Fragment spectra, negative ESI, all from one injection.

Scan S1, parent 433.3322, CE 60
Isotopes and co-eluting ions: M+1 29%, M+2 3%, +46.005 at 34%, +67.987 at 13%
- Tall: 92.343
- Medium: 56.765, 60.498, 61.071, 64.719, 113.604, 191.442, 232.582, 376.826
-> Ion formula probably C27H45O4-. This scan alone may not settle the call. Much of the strong signal is not assigned to this ion. RT = 399 s

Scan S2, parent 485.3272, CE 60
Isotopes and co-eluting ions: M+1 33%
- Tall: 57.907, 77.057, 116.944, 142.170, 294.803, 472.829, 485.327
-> Ion formula probably C30H45O5-. This scan alone may not settle the call. Much of the strong signal is not assigned to this ion. RT = 386 s

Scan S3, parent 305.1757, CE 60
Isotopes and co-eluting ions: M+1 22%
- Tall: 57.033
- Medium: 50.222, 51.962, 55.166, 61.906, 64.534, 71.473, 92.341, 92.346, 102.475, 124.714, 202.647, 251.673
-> C18H25O4-; most likely C18H26O4 as [M-H]-. No structure assigned. Much of the strong signal is not assigned to this ion. RT = 393 s

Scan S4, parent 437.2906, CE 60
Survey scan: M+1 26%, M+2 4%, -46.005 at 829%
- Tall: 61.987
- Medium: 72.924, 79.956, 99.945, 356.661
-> Ion formula probably C25H41O6-. Much of the strong signal is not assigned to this ion. RT = 384 s

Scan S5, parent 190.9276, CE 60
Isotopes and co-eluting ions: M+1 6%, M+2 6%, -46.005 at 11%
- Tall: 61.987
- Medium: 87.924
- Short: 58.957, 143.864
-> Likely inorganic or metal-containing ion. RT = 395 s

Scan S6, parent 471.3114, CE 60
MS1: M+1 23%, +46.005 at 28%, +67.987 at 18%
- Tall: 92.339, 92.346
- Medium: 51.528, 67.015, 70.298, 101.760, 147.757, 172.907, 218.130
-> Ion formula probably C29H43O5-. This scan alone may not settle the call. Much of the strong signal is not assigned to this ion. RT = 403 s

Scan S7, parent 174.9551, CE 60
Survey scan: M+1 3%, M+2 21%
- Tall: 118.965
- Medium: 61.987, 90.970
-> Likely inorganic or metal-containing ion. This scan alone may not settle the call. RT = 397 s

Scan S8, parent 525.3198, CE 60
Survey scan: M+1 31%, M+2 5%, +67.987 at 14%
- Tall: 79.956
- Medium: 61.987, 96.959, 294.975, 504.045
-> Ion formula probably C30H46NaO6-. Another ion of the same compound would help confirm this. Much of the strong signal is not assigned to this ion. RT = 401 s

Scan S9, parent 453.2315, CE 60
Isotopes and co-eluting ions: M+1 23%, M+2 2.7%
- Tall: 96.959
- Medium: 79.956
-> Ion formula probably C24H37O6S-. This scan alone may not settle the call. RT = 388 s

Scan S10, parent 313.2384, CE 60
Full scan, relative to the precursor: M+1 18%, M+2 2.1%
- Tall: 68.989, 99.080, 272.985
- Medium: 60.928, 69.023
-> The ion is C18H33O4-. Much of the strong signal is not assigned to this ion. RT = 395 s

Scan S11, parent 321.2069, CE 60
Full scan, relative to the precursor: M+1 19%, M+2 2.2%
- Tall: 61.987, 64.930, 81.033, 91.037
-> Ion formula probably C19H29O4-. Much of the strong signal is not assigned to this ion. RT = 388 s

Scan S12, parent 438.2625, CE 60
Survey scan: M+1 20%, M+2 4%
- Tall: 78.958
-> The ion is C20H41NO7P-. RT = 401 s

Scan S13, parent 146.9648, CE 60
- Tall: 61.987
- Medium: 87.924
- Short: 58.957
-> Likely inorganic or metal-containing ion. This scan alone may not settle the call. RT = 399 s

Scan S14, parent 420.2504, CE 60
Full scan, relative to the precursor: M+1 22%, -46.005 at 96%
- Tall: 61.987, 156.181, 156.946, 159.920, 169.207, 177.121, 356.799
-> Ion formula probably C22H34N3O5-. This scan alone may not settle the call. Much of the strong signal is not assigned to this ion. RT = 386 s

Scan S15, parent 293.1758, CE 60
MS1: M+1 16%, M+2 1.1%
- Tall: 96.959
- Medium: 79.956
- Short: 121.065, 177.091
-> Ion formula probably C17H25O4-. Much of the strong signal is not assigned to this ion. RT = 401 s

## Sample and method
Sample origin: Rattus norvegicus
Acquired on: Thermo Q Exactive Orbitrap
Health: CCl4-induced liver fibrosis
Treatment: Rhododendron molle extract
Material: feces
Dose: 0.07875 g/kg body weight
Time: 2 weeks
Sample: sample source: RM
Study: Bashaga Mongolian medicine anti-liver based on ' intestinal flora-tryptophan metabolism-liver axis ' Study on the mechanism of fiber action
